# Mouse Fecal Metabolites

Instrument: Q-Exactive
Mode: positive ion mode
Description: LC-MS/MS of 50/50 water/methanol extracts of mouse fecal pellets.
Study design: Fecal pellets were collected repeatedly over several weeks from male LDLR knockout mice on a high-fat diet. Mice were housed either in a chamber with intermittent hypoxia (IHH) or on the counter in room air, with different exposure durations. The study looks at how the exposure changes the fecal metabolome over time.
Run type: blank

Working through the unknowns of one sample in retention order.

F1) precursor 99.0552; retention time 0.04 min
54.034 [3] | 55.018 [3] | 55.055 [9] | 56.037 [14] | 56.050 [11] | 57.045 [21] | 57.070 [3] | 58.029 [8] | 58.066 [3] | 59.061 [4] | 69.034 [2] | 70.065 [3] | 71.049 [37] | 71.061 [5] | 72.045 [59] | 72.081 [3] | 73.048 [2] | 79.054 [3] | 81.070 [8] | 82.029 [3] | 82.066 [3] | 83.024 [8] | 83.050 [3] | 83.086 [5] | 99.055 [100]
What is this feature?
C4H7N2O+; most likely C4H6N2O as [M+H]+. No structure assigned. (p = 0.89).
Fragment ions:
54.034 C3H4N+
55.018 C3H3O+
56.050 C3H6N+
57.045 C2H5N2+
58.029 C2H4NO+
71.061 C3H7N2+
72.045 C3H6NO+
82.029 C4H4NO+
83.024 C3H3N2O+
99.055 precursor

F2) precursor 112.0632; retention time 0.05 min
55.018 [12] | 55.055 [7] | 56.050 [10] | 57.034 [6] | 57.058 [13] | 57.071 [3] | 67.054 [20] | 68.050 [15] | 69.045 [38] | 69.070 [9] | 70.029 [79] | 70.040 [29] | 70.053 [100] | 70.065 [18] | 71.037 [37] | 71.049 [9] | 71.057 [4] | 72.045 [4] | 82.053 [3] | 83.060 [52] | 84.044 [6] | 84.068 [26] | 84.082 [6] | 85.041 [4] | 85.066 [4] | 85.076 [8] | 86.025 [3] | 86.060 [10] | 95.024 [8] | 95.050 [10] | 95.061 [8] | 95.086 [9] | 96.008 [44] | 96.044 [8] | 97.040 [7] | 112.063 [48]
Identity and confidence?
Best ion formula, uncertain: C3H6N5+. This spectrum alone may not be enough to confirm it.

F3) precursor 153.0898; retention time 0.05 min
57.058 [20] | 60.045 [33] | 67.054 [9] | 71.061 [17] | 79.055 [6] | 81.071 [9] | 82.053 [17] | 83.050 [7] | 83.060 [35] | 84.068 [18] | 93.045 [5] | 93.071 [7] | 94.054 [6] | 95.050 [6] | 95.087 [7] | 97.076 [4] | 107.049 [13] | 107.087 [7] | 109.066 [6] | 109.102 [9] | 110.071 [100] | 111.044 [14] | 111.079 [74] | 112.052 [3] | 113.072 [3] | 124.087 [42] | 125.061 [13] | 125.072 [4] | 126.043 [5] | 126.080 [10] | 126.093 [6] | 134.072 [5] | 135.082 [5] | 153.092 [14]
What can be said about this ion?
Best ion formula, uncertain: C9H13O2+. (p = 0.84).
Structure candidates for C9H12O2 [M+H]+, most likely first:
3,5-Dimethoxytoluene, COc1cc(C)cc(OC)c1 18%
Trimethylhydroquinone, Cc1cc(O)c(C)c(C)c1O 7%
4-methyl-2-propylcyclopent-4-ene-1,3-dione, CCCC1C(=O)C=C(C)C1=O 7%
1-(5-methoxycyclohexa-1,4-dien-1-yl)ethanone, COC1=CCC=C(C(C)=O)C1 5%
not listed 63%
Fragment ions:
67.054 C5H7+
79.055 C6H7+
81.071 C6H9+
83.050 C5H7O+
93.071 C7H9+
95.050 C6H7O+
95.087 C7H11+
107.049 C7H7O+
107.087 C8H11+
109.066 C7H9O+
109.102 C8H13+
111.044 C6H7O2+
111.079 C7H11O+
125.061 C7H9O2+
135.082 C9H11O+
153.092 precursor
